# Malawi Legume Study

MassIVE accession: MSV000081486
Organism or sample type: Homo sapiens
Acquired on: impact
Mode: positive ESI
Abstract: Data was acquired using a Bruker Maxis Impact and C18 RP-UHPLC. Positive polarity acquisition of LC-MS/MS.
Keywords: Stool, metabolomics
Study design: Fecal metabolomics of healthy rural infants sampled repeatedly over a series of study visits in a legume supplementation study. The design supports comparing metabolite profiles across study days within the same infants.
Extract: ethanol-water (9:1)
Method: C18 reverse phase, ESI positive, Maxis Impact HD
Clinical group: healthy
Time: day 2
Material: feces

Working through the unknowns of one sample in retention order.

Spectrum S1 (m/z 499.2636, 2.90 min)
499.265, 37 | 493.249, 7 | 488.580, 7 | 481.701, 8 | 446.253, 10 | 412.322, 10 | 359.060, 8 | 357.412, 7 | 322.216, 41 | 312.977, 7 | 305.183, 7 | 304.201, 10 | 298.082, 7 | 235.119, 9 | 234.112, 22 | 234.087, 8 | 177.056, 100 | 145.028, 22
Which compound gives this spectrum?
Tentatively Di-feruloyl-spermidine, COc1cc(C=CC(=O)NCCCCNCCCNC(=O)C=Cc2ccc(O)c(OC)c2)ccc1O (C27H35N3O6, [M+H]+). The selected precursor is its M+1 isotope peak. Confidence 0.50.

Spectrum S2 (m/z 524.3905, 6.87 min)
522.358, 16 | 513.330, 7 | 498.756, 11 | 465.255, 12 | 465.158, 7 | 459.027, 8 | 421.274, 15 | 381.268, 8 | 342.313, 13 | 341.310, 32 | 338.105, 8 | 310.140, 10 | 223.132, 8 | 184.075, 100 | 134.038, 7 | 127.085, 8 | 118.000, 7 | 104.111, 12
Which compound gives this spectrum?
No formula scored well. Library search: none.

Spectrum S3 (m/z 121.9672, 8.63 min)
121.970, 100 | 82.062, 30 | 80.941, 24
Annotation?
Reads as inorganic or metal-containing ion. This scan alone may not settle the call. Confidence 0.66.

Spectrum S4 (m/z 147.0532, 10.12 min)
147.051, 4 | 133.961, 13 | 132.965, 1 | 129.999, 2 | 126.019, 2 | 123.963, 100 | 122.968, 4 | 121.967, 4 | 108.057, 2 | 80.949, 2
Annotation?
Reads as inorganic or metal-containing ion. Confidence 0.80.
